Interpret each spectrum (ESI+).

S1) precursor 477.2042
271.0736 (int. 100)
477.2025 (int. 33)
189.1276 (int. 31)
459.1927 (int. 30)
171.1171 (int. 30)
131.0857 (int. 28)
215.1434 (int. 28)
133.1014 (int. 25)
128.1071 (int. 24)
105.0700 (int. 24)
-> Mass differences fit H2O to 459.1927. Low-mass fragments fit 171.1171 C13H15+, 133.1014 C10H13+, 131.0857 C10H11+, 128.1071 C7H14NO+, 105.0700 C8H9+. It comes off at 526 s.

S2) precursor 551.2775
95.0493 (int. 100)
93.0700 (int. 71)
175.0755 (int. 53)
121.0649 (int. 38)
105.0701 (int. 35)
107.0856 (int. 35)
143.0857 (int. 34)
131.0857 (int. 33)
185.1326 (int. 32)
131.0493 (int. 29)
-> Low-mass fragments fit 143.0857 C11H11+, 131.0857 C10H11+, 121.0649 C8H9O+, 107.0856 C8H11+, 105.0701 C8H9+, 95.0493 C6H7O+, 93.0700 C7H9+. Formula candidates: C29H44O8P+ 0.38. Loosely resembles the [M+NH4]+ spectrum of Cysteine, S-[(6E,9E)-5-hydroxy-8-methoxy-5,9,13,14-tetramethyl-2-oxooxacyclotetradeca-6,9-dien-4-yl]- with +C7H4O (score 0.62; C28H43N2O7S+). It comes off at 520 s.

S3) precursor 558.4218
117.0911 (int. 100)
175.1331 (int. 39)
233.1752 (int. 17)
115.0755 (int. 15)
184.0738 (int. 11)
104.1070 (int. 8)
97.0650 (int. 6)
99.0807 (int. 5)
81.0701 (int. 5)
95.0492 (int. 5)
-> [M+NH4]+ of C27H56O10; best candidate, uncertain: PPG (9), CC(O)COC(C)COC(C)COC(C)COC(C)COC(C)COC(C)COC(C)COC(C)CO. Class: Organooxygen compounds. Estimated probability 0.63. It comes off at 500 s.
Peak formulas, by exact mass: 233.1752 C12H25O4+ | 184.0738 C9H12O4+• | 175.1331 C9H19O3+ | 117.0911 C6H13O2+ | 115.0755 C6H11O2+ | 99.0807 C6H11O+ | 97.0650 C6H9O+ | 95.0492 C6H7O+ | 81.0701 C6H9+
Chance of each structure for C27H56O10 [M+NH4]+: PPG (9), CC(O)COC(C)COC(C)COC(C)COC(C)COC(C)COC(C)COC(C)COC(C)CO, p=63% | something else, p=37%

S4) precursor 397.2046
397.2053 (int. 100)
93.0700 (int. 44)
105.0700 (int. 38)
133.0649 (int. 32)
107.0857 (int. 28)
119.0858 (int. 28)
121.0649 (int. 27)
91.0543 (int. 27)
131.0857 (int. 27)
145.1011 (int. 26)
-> Formula candidates: C21H33O5S+ 0.75; C24H30ClN2O+ 0.17. Assuming C21H33O5S+: main product ions: 145.1011 C11H13+, 133.0649 C9H9O+, 131.0857 C10H11+, 121.0649 C8H9O+, 119.0858 C9H11+, 107.0857 C8H11+, 105.0700 C8H9+, 93.0700 C7H9+, 91.0543 C7H7+. It comes off at 529 s.

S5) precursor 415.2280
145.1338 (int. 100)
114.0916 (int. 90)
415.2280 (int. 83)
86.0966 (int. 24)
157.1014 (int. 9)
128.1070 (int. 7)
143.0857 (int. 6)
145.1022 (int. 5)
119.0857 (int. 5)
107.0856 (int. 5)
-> Low-mass fragments fit 157.1014 C12H13+, 145.1338 C7H17N2O+, 143.0857 C11H11+, 128.1070 C7H14NO+, 114.0916 C6H12NO+, 86.0966 C5H12N+. Commonly read as 86.0966 (leucine or isoleucine immonium), though other structures fit. It comes off at 521 s.

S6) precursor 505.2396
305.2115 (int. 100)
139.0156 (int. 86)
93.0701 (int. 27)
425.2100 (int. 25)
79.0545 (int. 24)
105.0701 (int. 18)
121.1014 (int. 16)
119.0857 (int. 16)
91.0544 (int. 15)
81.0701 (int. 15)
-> C25H38NaO9+; most likely C25H38O9 as [M+Na]+. No structure assigned. This ion alone may not settle the call. Estimated probability 0.71. It comes off at 515 s.
Peak formulas, by exact mass: 305.2115 C19H29O3+ | 121.1014 C9H13+ | 119.0857 C9H11+ | 105.0701 C8H9+ | 93.0701 C7H9+ | 91.0544 C7H7+ | 81.0701 C6H9+ | 79.0545 C6H7+

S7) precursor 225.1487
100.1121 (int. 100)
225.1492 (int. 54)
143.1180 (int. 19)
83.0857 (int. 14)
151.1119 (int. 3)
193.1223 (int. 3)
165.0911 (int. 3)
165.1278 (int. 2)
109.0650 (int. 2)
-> The ion is C13H21O3+. A better scan would help confirm this. It comes off at 507 s.

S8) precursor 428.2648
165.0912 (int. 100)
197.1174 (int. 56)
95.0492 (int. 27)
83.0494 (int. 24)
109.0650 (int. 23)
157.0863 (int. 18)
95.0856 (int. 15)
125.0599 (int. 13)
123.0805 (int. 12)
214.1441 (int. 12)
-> C22H38NO7+; most likely C22H37NO7 as [M+H]+. No structure assigned. Estimated probability 0.89. It comes off at 499 s.
Peak formulas, by exact mass: 214.1441 C11H20NO3+ | 197.1174 C11H17O3+ | 165.0912 C10H13O2+ | 157.0863 C8H13O3+ | 125.0599 C7H9O2+ | 123.0805 C8H11O+ | 109.0650 C7H9O+ | 95.0856 C7H11+ | 95.0492 C6H7O+ | 83.0494 C5H7O+

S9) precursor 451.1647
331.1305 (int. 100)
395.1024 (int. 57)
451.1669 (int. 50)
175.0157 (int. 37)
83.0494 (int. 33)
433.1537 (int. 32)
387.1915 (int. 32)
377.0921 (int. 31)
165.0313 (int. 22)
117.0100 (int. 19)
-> Mass differences fit H2O to 433.1537, C4H8 to 395.1024. Formula candidates: C19H33O8P2+ 0.83; C24H29NaO5P+ 0.10. The first would be C19H32O8P2 as [M+H]+. Assuming C19H33O8P2+: assigned ions: 433.1537 C19H31O7P2+, 395.1024 C15H25O8P2+, 377.0921 C15H23O7P2+, 175.0157 C6H8O4P+, 165.0313 C5H10O4P+, 83.0494 C5H7O+. It comes off at 531 s.

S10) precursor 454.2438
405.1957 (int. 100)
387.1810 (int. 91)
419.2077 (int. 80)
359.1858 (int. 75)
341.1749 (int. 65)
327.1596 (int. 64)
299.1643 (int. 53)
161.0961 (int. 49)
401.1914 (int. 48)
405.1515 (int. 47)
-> C23H36NO8+; most likely C23H32O8 as [M+NH4]+. No structure assigned. Estimated probability 0.97. It comes off at 516 s.
Peak formulas, by exact mass: 419.2077 C23H31O7+ loss of H2O + NH3 | 387.1810 C22H27O6+ loss of CH9NO2 | 359.1858 C21H27O5+ loss of C2H9NO3 | 341.1749 C21H25O4+ loss of C2H11NO4 | 327.1596 C20H23O4+ loss of C3H13NO4 | 161.0961 C11H13O+

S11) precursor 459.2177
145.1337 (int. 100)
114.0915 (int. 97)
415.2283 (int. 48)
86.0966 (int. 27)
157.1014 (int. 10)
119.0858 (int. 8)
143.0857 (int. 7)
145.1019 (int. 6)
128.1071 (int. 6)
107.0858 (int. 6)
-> Ion formula probably C23H37Cl2N2O3+. Estimated probability 0.65. It comes off at 514 s.
Peak formulas, by exact mass: 415.2283 C22H37Cl2N2O+ loss of CO2 | 157.1014 C12H13+ | 145.1337 C7H17N2O+ | 145.1019 C11H13+ | 143.0857 C11H11+ | 128.1071 C7H14NO+ | 119.0858 C9H11+ | 114.0915 C6H12NO+ | 107.0858 C8H11+ | 86.0966 C5H12N+

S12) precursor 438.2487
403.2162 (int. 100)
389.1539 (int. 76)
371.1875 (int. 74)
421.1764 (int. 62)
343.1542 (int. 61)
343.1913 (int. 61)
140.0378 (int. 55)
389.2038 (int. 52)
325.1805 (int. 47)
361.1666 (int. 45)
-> C23H36NO7+; most likely C23H32O7 as [M+NH4]+. No structure assigned. It comes off at 527 s.

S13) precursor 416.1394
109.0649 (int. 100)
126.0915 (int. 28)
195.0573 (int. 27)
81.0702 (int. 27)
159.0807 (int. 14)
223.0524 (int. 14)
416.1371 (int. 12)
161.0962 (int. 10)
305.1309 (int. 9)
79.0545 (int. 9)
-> Ion formula probably C20H28Cl2NO4+. Estimated probability 0.62. It comes off at 525 s.
Peak formulas, by exact mass: 416.1371 precursor | 305.1309 C18H22ClO2+ loss of C2H6ClNO2 | 223.0524 C12H12ClO2+ loss of C8H16ClNO2 | 195.0573 C11H12ClO+ | 161.0962 C11H13O+ | 159.0807 C11H11O+ | 126.0915 C7H12NO+ | 109.0649 C7H9O+ | 81.0702 C6H9+ | 79.0545 C6H7+

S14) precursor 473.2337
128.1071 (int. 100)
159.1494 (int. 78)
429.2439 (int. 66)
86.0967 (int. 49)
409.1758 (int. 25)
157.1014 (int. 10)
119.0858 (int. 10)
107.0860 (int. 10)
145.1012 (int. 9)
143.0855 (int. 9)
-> Mass differences fit CO2 to 429.2439. Low-mass fragments fit 159.1494 C8H19N2O+, 157.1014 C12H13+, 145.1012 C11H13+, 143.0855 C11H11+, 128.1071 C7H14NO+, 119.0858 C9H11+, 107.0860 C8H11+, 86.0967 C5H12N+. Commonly read as 86.0967 (leucine or isoleucine immonium), though other structures fit. Formula candidates: C18H37N2O12+ 0.13. It comes off at 528 s.

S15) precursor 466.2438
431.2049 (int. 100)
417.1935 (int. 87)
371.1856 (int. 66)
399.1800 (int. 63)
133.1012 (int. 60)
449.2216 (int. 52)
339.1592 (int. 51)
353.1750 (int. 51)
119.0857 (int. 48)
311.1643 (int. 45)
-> C24H36NO8+; most likely C24H32O8 as [M+NH4]+. No structure assigned. Estimated probability 0.96. It comes off at 508 s.
Peak formulas, by exact mass: 399.1800 C23H27O6+ loss of CH9NO2 | 371.1856 C22H27O5+ loss of C2H9NO3 | 353.1750 C22H25O4+ loss of C2H11NO4 | 339.1592 C21H23O4+ loss of C3H13NO4 | 133.1012 C10H13+ | 119.0857 C9H11+

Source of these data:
Source given for the study: Ocean Environmental Samples
Acquired on: Q Exactive
This injection: method: Q Exactive
Data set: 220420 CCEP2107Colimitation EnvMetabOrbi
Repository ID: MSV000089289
